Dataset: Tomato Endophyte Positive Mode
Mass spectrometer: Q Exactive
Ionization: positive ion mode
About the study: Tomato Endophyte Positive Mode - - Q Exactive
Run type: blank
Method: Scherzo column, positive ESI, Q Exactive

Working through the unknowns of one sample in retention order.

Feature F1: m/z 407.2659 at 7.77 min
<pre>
70.0654(12) "C4H8N+"
84.0809(100) "C5H10N+"
86.0965(42) "C5H12N+"
96.0443(9) "C5H6NO+"
101.1074(5) "C5H13N2+"
120.0808(12) "C8H10N+"
129.1022(99) "C6H13N2O+"
164.1071(18) "C10H14NO+"
197.1647(7) "C11H21N2O+"
210.1125(8) "C11H16NO3+"
212.1281(5) "C11H18NO3+"
230.1387(12) "C11H20NO4+"
242.1861(10) "C12H24N3O2+"
308.1575(6)
323.1963(40) "C17H27N2O4+ (C4H8N2 lost)"
353.2075(7)
371.2173(9)
407.2663(18) "C21H35N4O4+ precursor"
</pre>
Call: [M+H]+ of C21H34N4O4; a weak lead is Ile-Lys-Phe, CCC(C)C(N)C(=O)NC(CCCCN)C(=O)NC(Cc1ccccc1)C(=O)O or something close to it. Class: Polypeptides.
Possible structures for C21H34N4O4 [M+H]+ (probability): 0.58 Ile-Lys-Phe, CCC(C)C(N)C(=O)NC(CCCCN)C(=O)NC(Cc1ccccc1)C(=O)O | 0.42 something else

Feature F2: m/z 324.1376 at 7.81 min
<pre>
70.0654(32) "C4H8N+"
84.0808(21) "C5H10N+"
86.0965(20) "C5H12N+"
91.0542(17) "C7H7+"
106.0651(100) "C7H8N+"
114.0371(17) "C5H8NS+"
120.0807(14) "C8H10N+"
128.0528(35) "C6H10NS+"
129.1021(14) "C6H13N2O+"
147.0916(30) "C9H11N2+"
151.0866(21) "C8H11N2O+"
160.0427(43) "C6H10NO2S+"
174.0583(44) "C7H12NO2S+"
175.0866(39) "C10H11N2O+"
189.0691(30) "C7H13N2O2S+"
279.1161(23) "C14H19N2O2S+ (CH3NO lost)"
307.1107(54) "C15H19N2O3S+ (NH3 lost)"
324.1374(70) "C15H22N3O3S+ precursor"
</pre>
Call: [M+H]+ of C15H21N3O3S; best candidate, uncertain: CC1(C)SC(CNC(=O)C(N)c2ccccc2)NC1C(=O)O. Class: Carboxylic acids and derivatives.
Possible structures for C15H21N3O3S [M+H]+ (probability): 0.68 CC1(C)SC(CNC(=O)C(N)c2ccccc2)NC1C(=O)O | 0.04 CC1(C)SC(C(N)C(=O)NCc2ccccc2)NC1C(=O)O | 0.28 something else

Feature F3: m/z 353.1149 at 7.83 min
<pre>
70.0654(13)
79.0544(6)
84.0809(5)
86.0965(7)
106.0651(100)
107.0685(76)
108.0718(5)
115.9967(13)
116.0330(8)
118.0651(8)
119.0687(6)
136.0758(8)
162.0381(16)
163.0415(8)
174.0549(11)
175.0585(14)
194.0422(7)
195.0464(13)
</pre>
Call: Low-mass fragments fit 136.0758 C8H10NO+, 118.0651 C8H8N+, 106.0651 C7H8N+, 86.0965 C5H12N+, 84.0809 C5H10N+, 79.0544 C6H7+, 70.0654 C4H8N+.

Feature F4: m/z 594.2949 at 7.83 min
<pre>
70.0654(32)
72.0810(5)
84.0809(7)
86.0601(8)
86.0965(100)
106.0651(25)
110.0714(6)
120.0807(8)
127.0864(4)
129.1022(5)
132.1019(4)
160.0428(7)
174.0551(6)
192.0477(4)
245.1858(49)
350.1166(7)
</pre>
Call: Low-mass fragments fit 129.1022 C6H13N2O+, 120.0807 C8H10N+, 110.0714 C5H8N3+, 106.0651 C7H8N+, 86.0965 C5H12N+, 86.0601 C4H8NO+, 84.0809 C5H10N+, 72.0810 C4H10N+, 70.0654 C4H8N+. Commonly read as 86.0965 (leucine or isoleucine immonium), 70.0654 (proline immonium), though other structures fit.

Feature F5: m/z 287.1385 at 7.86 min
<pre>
70.0654(37) "C4H8N+"
72.0810(27) "C4H10N+"
86.0601(26) "C4H8NO+"
86.0965(27) "C5H12N+"
98.0600(18) "C5H8NO+"
116.0706(22) "C5H10NO2+"
128.0817(29)
128.1069(73) "C7H14NO+"
130.0651(28) "C9H8N+"
144.0808(79) "C10H10N+"
153.1386(20)
156.0768(20)
170.0601(30) "C11H8NO+"
174.0874(100)
181.1335(37)
182.1175(19) "C10H16NO2+"
227.1391(52)
287.1389(43) "C16H19N2O3+ precursor"
</pre>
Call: Ion formula C16H19N2O3+; adduct and structure open. This ion alone may not settle the call.

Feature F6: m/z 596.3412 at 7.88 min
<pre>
70.0654(100) "C4H8N+"
72.0810(15) "C4H10N+"
84.0809(8) "C5H10N+"
86.0601(10) "C4H8NO+"
86.0965(24) "C5H12N+"
110.0713(6) "C5H8N3+"
120.0808(6) "C8H10N+"
127.0866(67) "C6H11N2O+"
155.0815(62) "C7H11N2O2+"
169.1336(20) "C9H17N2O+"
183.1493(9) "C10H19N2O+"
197.1284(10) "C10H17N2O2+"
250.1550(7) "C13H20N3O2+"
254.1500(11) "C12H20N3O3+"
272.1602(21) "C12H22N3O4+"
329.1817(19) "C14H25N4O5+"
521.3082(10) "C25H41N6O6+ (C2H5NO2 lost)"
596.3419(29) "C27H46N7O8+ precursor"
</pre>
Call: Likely formula C27H45N7O8 ([M+H]+, ion C27H46N7O8+).
Possible structures for C27H45N7O8 [M+H]+ (probability): 0.10 CC(C)CC(NC(=O)C1CCCN1C(=O)CN)C(=O)NCC(=O)N1CCCC1C(=O)NC(C(=O)NCC(=O)O)C(C)C (in silico) | 0.90 something else

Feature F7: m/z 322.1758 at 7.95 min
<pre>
70.0654(10) "C4H8N+"
72.0810(58) "C4H10N+"
84.0809(6) "C5H10N+"
86.0964(9) "C5H12N+"
106.0651(9) "C7H8N+"
120.0807(59) "C8H10N+"
129.1022(100) "C6H13N2O+"
157.0973(20) "C7H13N2O2+"
166.0863(37) "C9H12NO2+"
</pre>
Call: [M+H]+ of C16H23N3O4; a weak lead is Val-Gly-Phe, CC(C)C(N)C(=O)NCC(=O)NC(Cc1ccccc1)C(=O)O or something close to it.
Possible structures for C16H23N3O4 [M+H]+ (probability): 0.68 Val-Gly-Phe, CC(C)C(N)C(=O)NCC(=O)NC(Cc1ccccc1)C(=O)O | 0.32 something else

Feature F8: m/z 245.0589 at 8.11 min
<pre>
70.0654(19) "C4H8N+"
72.0811(2) "C4H10N+"
84.0808(5) "C5H10N+"
86.0965(51)
87.0262(3) "C4H7S+"
101.0168(5) "C3H5N2S+"
114.0369(5) "C5H8NS+"
123.0920(2) "C7H11N2+"
126.0371(3) "C6H8NS+"
128.0530(5) "C6H10NS+"
153.0480(12) "C7H9N2S+ (C2H4O4 lost)"
160.0427(8) "C6H10NO2S+ (C3H3NO2 lost)"
165.0658(2) "C8H9N2O2+ (CH4O2S lost)"
167.0816(2) "C8H11N2O2+ (CH2O2S lost)"
197.0921(2) "C9H13N2O3+ (OS lost)"
199.0537(45) "C8H11N2O2S+ (CH2O2 lost)"
245.0591(100) "C9H13N2O4S+ precursor"
</pre>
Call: Ion formula C9H13N2O4S+; adduct and structure open. Class: Carboxylic acids and derivatives.

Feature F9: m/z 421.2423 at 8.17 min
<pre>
70.0654(14) "C4H8N+"
72.0810(11) "C4H10N+"
84.0444(9) "C4H6NO+"
84.0808(10) "C5H10N+"
86.0965(21) "C5H12N+"
106.0652(3) "C7H8N+"
114.0371(3)
120.0807(25) "C8H10N+"
129.1022(9) "C6H13N2O+"
136.0757(7) "C8H10NO+"
138.0525(9) "C5H9NNaO2+"
160.0424(4)
177.1024(7) "C10H13N2O+"
211.1053(28) "C8H16N2NaO3+"
308.1572(51) "C13H23N3NaO4+"
337.1764(4) "C17H25N2O5+ (C2H9N2Na lost)"
403.2067(6)
421.2426(100) "C19H34N4NaO5+ precursor"
</pre>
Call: Likely formula C19H34N4O5 ([M+Na]+, ion C19H34N4NaO5+). This ion alone may not settle the call.

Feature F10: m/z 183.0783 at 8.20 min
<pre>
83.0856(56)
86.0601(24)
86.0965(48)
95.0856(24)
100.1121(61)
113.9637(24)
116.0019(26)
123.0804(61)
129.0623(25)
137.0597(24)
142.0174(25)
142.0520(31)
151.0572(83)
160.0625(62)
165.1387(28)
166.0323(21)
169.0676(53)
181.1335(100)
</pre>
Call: Low-mass fragments fit 95.0856 C7H11+, 86.0965 C5H12N+, 86.0601 C4H8NO+, 83.0856 C6H11+. Commonly read as 86.0965 (leucine or isoleucine immonium), though other structures fit.

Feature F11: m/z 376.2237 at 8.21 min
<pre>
70.0654(100) "C4H8N+"
84.0808(6) "C5H10N+"
86.0965(32) "C5H12N+"
104.0528(7)
120.0808(23) "C8H10N+"
136.0618(4)
172.1156(10)
183.1492(28) "C10H19N2O+"
188.0704(4) "C11H10NO2+"
189.0739(5)
211.1443(12) "C11H19N2O2+"
217.1352(33)
245.1293(13) "C14H17N2O2+"
263.1393(11) "C14H19N2O3+"
279.1699(9) "C15H23N2O3+ (C5H7NO lost)"
376.2236(5) "C20H30N3O4+ precursor"
</pre>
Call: Likely formula C20H29N3O4 ([M+H]+, ion C20H30N3O4+).

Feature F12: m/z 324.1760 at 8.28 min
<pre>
84.0444(7) "C4H6NO+"
102.0549(13) "C4H8NO2+"
106.0651(5) "C7H8N+"
115.0389(12) "C5H7O3+"
144.0655(16) "C6H10NO3+"
145.0971(11) "C6H13N2O2+"
162.0761(33) "C6H12NO4+"
163.1077(100) "C6H15N2O3+"
</pre>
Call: Likely formula C12H25N3O7 ([M+H]+, ion C12H26N3O7+). Class: Organooxygen compounds.
Possible structures for C12H25N3O7 [M+H]+ (probability): 0.27 4-O-(6-Amino-6-deoxy-glucopyranosyl)-2-deoxy-streptamine, NCC1OC(OC2C(N)CC(N)C(O)C2O)C(O)C(O)C1O | 0.21 Paromamine, NC1CC(N)C(OC2OC(CO)C(O)C(O)C2N)C(O)C1O | 0.10 Tobramycin, fragment AB or degraded, NC1CC(N)C(OC2OC(CO)C(O)C(N)C2O)C(O)C1O | 0.42 something else

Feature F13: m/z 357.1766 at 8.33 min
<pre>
70.0654(9) "C4H8N+"
84.0445(35) "C4H6NO+"
86.0965(100) "C5H12N+"
87.0554(14) "C3H7N2O+"
106.0651(7) "C7H8N+"
114.0373(5)
132.1019(12) "C6H14NO2+"
133.0608(50) "C4H9N2O3+"
141.1021(5) "C7H13N2O+"
143.1181(5) "C7H15N2O+"
160.0427(10)
169.0608(17) "C7H9N2O3+"
183.1129(5) "C9H15N2O2+"
189.1231(6) "C8H17N2O3+"
197.1286(12) "C10H17N2O2+"
211.1076(16) "C10H15N2O3+"
226.0825(6) "C9H12N3O4+"
294.1439(10) "C14H20N3O4+ (CH5NO2 lost)"
</pre>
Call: Likely formula C15H24N4O6 ([M+H]+, ion C15H25N4O6+).

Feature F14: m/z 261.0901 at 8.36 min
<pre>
70.0654(8) "C4H8N+"
84.0445(87) "C4H6NO+"
86.0602(39) "C4H8NO+"
86.0965(6) "C5H12N+"
102.0549(6) "C4H8NO2+"
104.0528(40) "C4H10NS+"
120.0808(100) "C8H10N+"
122.0600(7) "C7H8NO+"
130.0500(15) "C5H8NO3+"
133.0318(34) "C5H9O2S+"
150.0585(69) "C5H12NO2S+"
167.0817(85) "C8H11N2O2+ (C2H6O2S lost)"
187.1232(10)
213.0871(52) "C9H13N2O4+ (CH4S lost)"
215.0859(8) "C9H15N2O2S+ (CH2O2 lost)"
215.1181(17)
233.1284(8)
261.0910(9) "C10H17N2O4S+ precursor"
</pre>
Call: Likely PyroGlu-Met, CSCCC(NC(=O)C1CCC(=O)N1)C(=O)O or a close isomer (C10H16N2O4S, [M+H]+). Class: Carboxylic acids and derivatives.
Possible structures for C10H16N2O4S [M+H]+ (probability): 0.75 PyroGlu-Met, CSCCC(NC(=O)C1CCC(=O)N1)C(=O)O | 0.25 something else

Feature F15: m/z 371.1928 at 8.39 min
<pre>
70.0655(5) "C4H8N+"
84.0445(63) "C4H6NO+"
86.0965(100) "C5H12N+"
101.0710(12) "C4H9N2O+"
102.0550(9) "C4H8NO2+"
129.0659(9) "C5H9N2O2+"
130.0500(73) "C5H8NO3+"
147.0765(75) "C5H11N2O3+"
155.0816(5) "C7H11N2O2+"
189.1235(11) "C8H17N2O3+"
197.1285(23) "C10H17N2O2+"
225.1236(5) "C11H17N2O3+"
</pre>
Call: Likely formula C16H26N4O6 ([M+H]+, ion C16H27N4O6+). Class: Carboxylic acids and derivatives.
Possible structures for C16H26N4O6 [M+H]+ (probability): 0.07 CC(C)CC(NC(=O)C1CCC(=O)N1)C(=O)NC(CCC(N)=O)C(=O)O (in silico) | 0.05 CCC(C)C(NC(=O)C1CCC(=O)N1)C(=O)NC(CCC(N)=O)C(=O)O (in silico) | 0.88 something else
